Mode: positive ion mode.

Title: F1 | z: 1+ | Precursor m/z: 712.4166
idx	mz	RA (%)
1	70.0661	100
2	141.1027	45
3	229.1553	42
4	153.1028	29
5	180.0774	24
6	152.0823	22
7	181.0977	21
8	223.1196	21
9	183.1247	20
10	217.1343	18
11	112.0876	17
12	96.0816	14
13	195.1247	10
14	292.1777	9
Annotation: Low-mass fragments fit 153.1028 C8H13N2O+, 152.0823 C7H10N3O+, 141.1027 C7H13N2O+, 112.0876 C5H10N3+, 96.0816 C6H10N+. RT = 5.0 min

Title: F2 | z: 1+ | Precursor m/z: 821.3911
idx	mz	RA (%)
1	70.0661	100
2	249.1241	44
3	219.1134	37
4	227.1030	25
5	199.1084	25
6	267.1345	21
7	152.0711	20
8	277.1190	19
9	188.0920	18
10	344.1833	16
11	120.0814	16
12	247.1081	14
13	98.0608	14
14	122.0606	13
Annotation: Ion formula probably C37H57N8O11S+. This spectrum alone may not be enough to confirm it. RT = 5.0 min.
Chance of each structure for C37H56N8O11S [M+H]+: CCC(C)C(NC(=O)C1CCCN1C(=O)C(CCSC)NC(=O)C(N)CC(=O)O)C(=O)NC(CCC(N)=O)C(=O)NC(C)C(=O)NC(Cc1ccccc1)C(=O)O: 0.11; other: 0.89

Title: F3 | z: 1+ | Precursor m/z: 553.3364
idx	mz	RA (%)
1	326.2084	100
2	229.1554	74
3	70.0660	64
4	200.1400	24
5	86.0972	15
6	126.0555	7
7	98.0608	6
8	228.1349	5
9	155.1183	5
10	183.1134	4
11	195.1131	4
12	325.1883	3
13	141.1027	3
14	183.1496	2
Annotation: [M+H]+ of C26H44N6O7; a weak lead is CCC(C)C(NC(=O)C(N)CC(N)=O)C(=O)N1CCCC1C(=O)N1CCCC1C(=O)NC(CC(C)C)C(=O)O or something close to it. This scan alone may not settle the call. RT = 5.1 min.
Chance of each structure for C26H44N6O7 [M+H]+: CCC(C)C(NC(=O)C(N)CC(N)=O)C(=O)N1CCCC1C(=O)N1CCCC1C(=O)NC(CC(C)C)C(=O)O: 0.30; CCC(C)C(NC(=O)C1CCCN1C(=O)C1CCCN1C(=O)C(NC(=O)C(N)CC(N)=O)C(C)CC)C(=O)O (in silico): 0.09; other: 0.61

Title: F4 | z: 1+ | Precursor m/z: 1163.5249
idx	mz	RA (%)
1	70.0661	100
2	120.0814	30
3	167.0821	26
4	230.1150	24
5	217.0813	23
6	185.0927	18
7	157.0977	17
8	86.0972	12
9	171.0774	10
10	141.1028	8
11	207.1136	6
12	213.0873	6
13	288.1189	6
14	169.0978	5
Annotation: Low-mass fragments fit 171.0774 C7H11N2O3+, 167.0821 C8H11N2O2+, 157.0977 C7H13N2O2+, 120.0814 C8H10N+, 86.0972 C5H12N+. Commonly read as 120.0814 (phenylalanine immonium), though other structures fit. RT = 5.1 min

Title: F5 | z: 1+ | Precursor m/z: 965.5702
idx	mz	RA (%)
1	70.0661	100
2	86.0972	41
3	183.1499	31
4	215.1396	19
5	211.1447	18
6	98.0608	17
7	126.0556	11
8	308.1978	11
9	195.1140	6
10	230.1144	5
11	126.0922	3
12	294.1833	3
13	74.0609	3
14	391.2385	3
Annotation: Ion formula probably C45H77N10O13+. RT = 5.1 min.
Chance of each structure for C45H76N10O13 [M+H]+: CCC(C)C(N)C(=O)N1CCCC1C(=O)N1CCCC1C(=O)NC(CC(C)C)C(=O)NC(C(=O)NC(CCC(N)=O)C(=O)NC(C(=O)N1CCCC1C(=O)NC(C(=O)O)C(C)C)C(C)O)C(C)O: 0.12; other: 0.88

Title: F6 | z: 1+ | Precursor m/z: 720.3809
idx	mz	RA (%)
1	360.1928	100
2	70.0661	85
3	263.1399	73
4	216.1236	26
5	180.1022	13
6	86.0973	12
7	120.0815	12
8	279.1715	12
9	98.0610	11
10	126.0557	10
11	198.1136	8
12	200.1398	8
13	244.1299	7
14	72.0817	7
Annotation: Low-mass fragments fit 126.0557 C6H8NO2+, 120.0815 C8H10N+, 86.0973 C5H12N+. RT = 5.1 min

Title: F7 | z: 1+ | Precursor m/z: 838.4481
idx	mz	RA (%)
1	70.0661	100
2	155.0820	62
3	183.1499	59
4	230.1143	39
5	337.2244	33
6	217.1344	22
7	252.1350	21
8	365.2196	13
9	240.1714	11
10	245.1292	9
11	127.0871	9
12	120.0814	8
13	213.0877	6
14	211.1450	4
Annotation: [M+H]+ of C41H59N9O10; a weak lead is CCC(C)C(NC(=O)C1CCCN1C(=O)CNC(=O)C1CCCN1C(=O)C(Cc1ccccc1)NC(=O)C1CCCN1)C(=O)N1CCCC1C(=O)NC(CC(N)=O)C(=O)O or something close to it. RT = 5.1 min.
Chance of each structure for C41H59N9O10 [M+H]+: CCC(C)C(NC(=O)C1CCCN1C(=O)CNC(=O)C1CCCN1C(=O)C(Cc1ccccc1)NC(=O)C1CCCN1)C(=O)N1CCCC1C(=O)NC(CC(N)=O)C(=O)O: 0.42; CC(C)CC(NC(=O)C1CCCN1C(=O)CNC(=O)C1CCCN1C(=O)C(Cc1ccccc1)NC(=O)C1CCCN1)C(=O)N1CCCC1C(=O)NC(CC(N)=O)C(=O)O (in silico): 0.03; other: 0.55

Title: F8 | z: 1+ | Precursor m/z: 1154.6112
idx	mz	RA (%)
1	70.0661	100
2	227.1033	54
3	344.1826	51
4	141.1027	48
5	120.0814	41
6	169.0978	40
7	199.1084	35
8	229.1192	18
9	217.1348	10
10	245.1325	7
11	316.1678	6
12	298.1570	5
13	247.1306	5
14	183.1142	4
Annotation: Low-mass fragments fit 169.0978 C8H13N2O2+, 141.1027 C7H13N2O+, 120.0814 C8H10N+. Commonly read as 120.0814 (phenylalanine immonium), though other structures fit. RT = 5.1 min

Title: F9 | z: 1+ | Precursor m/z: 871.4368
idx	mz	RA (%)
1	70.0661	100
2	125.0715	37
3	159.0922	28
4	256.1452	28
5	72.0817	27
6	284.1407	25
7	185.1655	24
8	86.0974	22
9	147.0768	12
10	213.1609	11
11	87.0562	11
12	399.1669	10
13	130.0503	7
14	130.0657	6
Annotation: Ion C40H59N10O12+, likely [M+H]+ of C40H58N10O12; structure open. RT = 5.1 min

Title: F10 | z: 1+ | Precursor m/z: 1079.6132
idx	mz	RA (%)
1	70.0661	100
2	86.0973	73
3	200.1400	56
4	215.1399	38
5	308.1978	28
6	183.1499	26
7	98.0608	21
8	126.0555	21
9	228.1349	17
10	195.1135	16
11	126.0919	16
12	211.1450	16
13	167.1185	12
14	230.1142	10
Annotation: [M+H]+ of C49H82N12O15; a weak lead is CCC(C)C(NC(=O)C(N)CC(N)=O)C(=O)N1CCCC1C(=O)N1CCCC1C(=O)NC(CC(C)C)C(=O)NC(C(=O)NC(CCC(N)=O)C(=O)NC(C(=O)N1CCCC1C(=O)NC(C(=O)O)C(C)C)C(C)O)C(C)O or something close to it. RT = 5.1 min.
Chance of each structure for C49H82N12O15 [M+H]+: CCC(C)C(NC(=O)C(N)CC(N)=O)C(=O)N1CCCC1C(=O)N1CCCC1C(=O)NC(CC(C)C)C(=O)NC(C(=O)NC(CCC(N)=O)C(=O)NC(C(=O)N1CCCC1C(=O)NC(C(=O)O)C(C)C)C(C)O)C(C)O: 0.25; other: 0.75

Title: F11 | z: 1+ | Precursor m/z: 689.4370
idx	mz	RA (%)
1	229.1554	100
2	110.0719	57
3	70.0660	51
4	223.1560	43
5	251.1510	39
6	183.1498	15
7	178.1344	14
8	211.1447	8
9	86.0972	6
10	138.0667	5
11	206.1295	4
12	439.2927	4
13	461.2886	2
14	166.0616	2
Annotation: [M+H]+ of C34H56N8O7; a weak lead is CC(C)CC(NC(=O)C1CCCN1C(=O)C(CC(C)C)NC(=O)C1CCCN1C(=O)C(CC(C)C)NC(=O)C(N)Cc1cnc[nH]1)C(=O)O or something close to it. RT = 5.2 min.
Chance of each structure for C34H56N8O7 [M+H]+: CC(C)CC(NC(=O)C1CCCN1C(=O)C(CC(C)C)NC(=O)C1CCCN1C(=O)C(CC(C)C)NC(=O)C(N)Cc1cnc[nH]1)C(=O)O: 0.31; CC(C)CC(N)C(=O)NC(Cc1cnc[nH]1)C(=O)NC(CC(C)C)C(=O)N1CCCC1C(=O)NC(CC(C)C)C(=O)N1CCCC1C(=O)O: 0.04; other: 0.65

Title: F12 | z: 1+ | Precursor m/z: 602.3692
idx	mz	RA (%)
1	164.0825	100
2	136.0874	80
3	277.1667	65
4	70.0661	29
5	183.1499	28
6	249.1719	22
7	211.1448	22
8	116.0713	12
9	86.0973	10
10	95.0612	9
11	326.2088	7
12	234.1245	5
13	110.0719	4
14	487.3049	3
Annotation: Low-mass fragments fit 136.0874 C7H10N3+, 116.0713 C5H10NO2+, 95.0612 C5H7N2+. RT = 5.2 min

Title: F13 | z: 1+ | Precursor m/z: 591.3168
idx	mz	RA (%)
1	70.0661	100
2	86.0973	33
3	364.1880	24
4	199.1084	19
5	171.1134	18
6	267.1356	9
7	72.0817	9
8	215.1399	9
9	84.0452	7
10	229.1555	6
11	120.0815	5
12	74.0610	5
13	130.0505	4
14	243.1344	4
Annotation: Ion formula probably C28H43N6O8+. This spectrum alone may not be enough to confirm it. RT = 5.2 min

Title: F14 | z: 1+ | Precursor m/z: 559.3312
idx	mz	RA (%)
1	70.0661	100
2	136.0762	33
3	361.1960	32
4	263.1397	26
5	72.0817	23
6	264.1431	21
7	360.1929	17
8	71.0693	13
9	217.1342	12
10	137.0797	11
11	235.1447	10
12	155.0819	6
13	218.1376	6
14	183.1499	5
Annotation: Low-mass fragments fit 155.0819 C7H11N2O2+, 136.0762 C8H10NO+. Commonly read as 136.0762 (tyrosine immonium), though other structures fit. RT = 5.2 min

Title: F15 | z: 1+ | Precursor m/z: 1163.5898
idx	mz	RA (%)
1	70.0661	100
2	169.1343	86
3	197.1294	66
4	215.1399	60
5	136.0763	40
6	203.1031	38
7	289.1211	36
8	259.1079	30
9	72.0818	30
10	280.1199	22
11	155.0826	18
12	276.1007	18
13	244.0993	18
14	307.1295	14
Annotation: Low-mass fragments fit 169.1343 C9H17N2O+, 155.0826 C7H11N2O2+, 136.0763 C8H10NO+. Commonly read as 136.0763 (tyrosine immonium), though other structures fit. RT = 5.2 min

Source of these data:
Source: Akkermansia muciniphila
Acquired on: Q Exactive
Sample metadata: treatment: chemical mixture added; time: 24 h; extract: methanol-water 1:1; strain: ATCC BAA-835; method: C18 reverse phase, positive ESI, Q Exactive
Study: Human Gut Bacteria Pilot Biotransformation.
